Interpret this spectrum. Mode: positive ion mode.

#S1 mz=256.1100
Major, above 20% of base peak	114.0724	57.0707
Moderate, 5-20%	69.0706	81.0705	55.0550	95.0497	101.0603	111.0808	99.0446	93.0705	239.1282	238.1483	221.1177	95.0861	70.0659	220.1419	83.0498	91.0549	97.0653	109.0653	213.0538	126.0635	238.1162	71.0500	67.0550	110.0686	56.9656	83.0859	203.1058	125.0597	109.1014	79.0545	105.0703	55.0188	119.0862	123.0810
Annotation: Best ion formula, uncertain: C13H19ClNO2+. The call may need more than this one scan. Eluted at 211 s.
Fragment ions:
  m/z 125.0597 C7H9O2+ (loss of C6H10ClN)
  m/z 123.0810 C8H11O+ (loss of C5H8ClNO)
  m/z 119.0862 C9H11+ (loss of C4H8ClNO2)
  m/z 111.0808 C7H11O+ (loss of C6H8ClNO)
  m/z 109.1014 C8H13+ (loss of C5H6ClNO2)
  m/z 109.0653 C7H9O+ (loss of C6H10ClNO)
  m/z 105.0703 C8H9+ (loss of C5H10ClNO2)
  m/z 101.0603 C5H9O2+ (loss of C8H10ClN)
  m/z 99.0446 C5H7O2+ (loss of C8H12ClN)
  m/z 97.0653 C6H9O+ (loss of C7H10ClNO)
  m/z 95.0861 C7H11+ (loss of C6H8ClNO2)
  m/z 95.0497 C6H7O+ (loss of C7H12ClNO)
  m/z 93.0705 C7H9+ (loss of C6H10ClNO2)
  m/z 91.0549 C7H7+ (loss of C6H12ClNO2)
  m/z 83.0859 C6H11+ (loss of C7H8ClNO2)
  m/z 83.0498 C5H7O+ (loss of C8H12ClNO)
  m/z 81.0705 C6H9+ (loss of C7H10ClNO2)
  m/z 79.0545 C6H7+ (loss of C7H12ClNO2)
  m/z 71.0500 C4H7O+ (loss of C9H12ClNO)
  m/z 70.0659 C4H8N+ (loss of C9H11ClO2)
  m/z 69.0706 C5H9+ (loss of C8H10ClNO2)
  m/z 67.0550 C5H7+ (loss of C8H12ClNO2)
  m/z 57.0707 C4H9+ (loss of C9H10ClNO2)
  m/z 55.0550 C4H7+
  m/z 55.0188 C3H3O+

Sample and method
Source given for the study: chemicals
Mass spectrometer: Q Exactive Plus
Preparation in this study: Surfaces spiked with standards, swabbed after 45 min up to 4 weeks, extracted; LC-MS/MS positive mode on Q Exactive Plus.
Material: phenylacetyl L-glutamine
Setting: Metal surface
Time: 45 min
Dose: 10 uM
Project: Swabbing Project Massive Documents data
Repository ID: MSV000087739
